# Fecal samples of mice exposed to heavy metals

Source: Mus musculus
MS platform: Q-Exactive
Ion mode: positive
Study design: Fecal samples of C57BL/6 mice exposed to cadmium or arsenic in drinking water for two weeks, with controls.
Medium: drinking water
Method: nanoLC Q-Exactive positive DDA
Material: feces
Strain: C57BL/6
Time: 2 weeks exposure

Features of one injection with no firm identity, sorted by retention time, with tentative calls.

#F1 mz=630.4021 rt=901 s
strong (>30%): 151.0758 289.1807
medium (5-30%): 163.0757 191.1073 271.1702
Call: Tentative formulas, best first: C36H56NO8+ (90% of fragment height). Assuming C36H56NO8+: peaks explained: 289.1807 C18H25O3+, 271.1702 C18H23O2+, 191.1073 C12H15O2+, 163.0757 C10H11O2+, 151.0758 C9H11O2+. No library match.

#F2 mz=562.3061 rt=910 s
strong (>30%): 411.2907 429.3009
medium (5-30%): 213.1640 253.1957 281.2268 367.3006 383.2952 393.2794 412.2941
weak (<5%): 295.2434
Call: Ion C27H48NO9S+, likely [M+NH4]+ of C27H44O9S; structure open.

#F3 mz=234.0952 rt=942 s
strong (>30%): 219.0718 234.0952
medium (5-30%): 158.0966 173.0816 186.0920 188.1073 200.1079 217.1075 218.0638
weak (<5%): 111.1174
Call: Ion C13H16NOS+, likely [M+H]+ of C13H15NOS; structure open. Confidence 0.85.
Annotated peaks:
- 158.0966 C11H12N+
- 186.0920 C12H12NO+
- 188.1073 C12H14NO+
- 200.1079 C13H14NO+
- 218.0638 C12H12NOS+
- 219.0718 C12H13NOS+•
- 234.0952 C13H16NOS+ (precursor)

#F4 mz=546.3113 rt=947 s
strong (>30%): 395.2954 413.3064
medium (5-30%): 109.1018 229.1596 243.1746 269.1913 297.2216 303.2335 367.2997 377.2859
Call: Ion formula probably C27H48NO8S+.

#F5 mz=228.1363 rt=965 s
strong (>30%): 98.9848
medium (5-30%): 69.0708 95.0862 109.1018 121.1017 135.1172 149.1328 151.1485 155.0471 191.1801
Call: Small ions: 151.1485 C11H19+, 149.1328 C11H17+, 135.1172 C10H15+, 121.1017 C9H13+, 109.1018 C8H13+, 95.0862 C7H11+, 69.0708 C5H9+. Tentative formulas, best first: C8H23NO4P+ (73% of fragment height). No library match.

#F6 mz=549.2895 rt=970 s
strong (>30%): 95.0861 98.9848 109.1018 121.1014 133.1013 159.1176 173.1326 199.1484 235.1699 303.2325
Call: Small ions: 173.1326 C13H17+, 159.1176 C12H15+, 133.1013 C10H13+, 121.1014 C9H13+, 109.1018 C8H13+, 95.0861 C7H11+. Tentative formulas, best first: C26H45O12+ (94% of fragment height); C30H45O7S+ (94% of fragment height). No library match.

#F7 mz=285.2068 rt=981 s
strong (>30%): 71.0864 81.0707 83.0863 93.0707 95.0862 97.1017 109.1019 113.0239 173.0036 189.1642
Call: Ion formula C16H29O4+; adduct and structure open. Confidence 0.97.
Annotated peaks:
- 71.0864 C5H11+
- 81.0707 C6H9+
- 83.0863 C6H11+
- 93.0707 C7H9+
- 95.0862 C7H11+
- 97.1017 C7H13+
- 109.1019 C8H13+
- 113.0239 C5H5O3+
- 189.1642 C14H21+

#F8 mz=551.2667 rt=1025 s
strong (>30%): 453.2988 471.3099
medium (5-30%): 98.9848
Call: Ion C27H44NaO8S+, likely [M+Na]+ of C27H44O8S; structure open. Confidence 0.89.
Annotated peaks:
- 453.2988 C27H42NaO4+
- 471.3099 C27H44NaO5+

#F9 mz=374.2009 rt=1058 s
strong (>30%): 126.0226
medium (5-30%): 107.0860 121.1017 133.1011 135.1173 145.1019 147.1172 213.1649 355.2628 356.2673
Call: Ion formula probably C18H32NO5S+. Confidence 0.51.
Annotated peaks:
- 107.0860 C8H11+
- 121.1017 C9H13+
- 126.0226 C2H8NO3S+
- 133.1011 C10H13+
- 135.1173 C10H15+
- 145.1019 C11H13+
- 147.1172 C11H15+
- 213.1649 C16H21+

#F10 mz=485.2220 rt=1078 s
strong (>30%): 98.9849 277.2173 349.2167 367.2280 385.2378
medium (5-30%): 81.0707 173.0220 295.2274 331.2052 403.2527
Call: Small ions: 81.0707 C6H9+. No formula scored well. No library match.
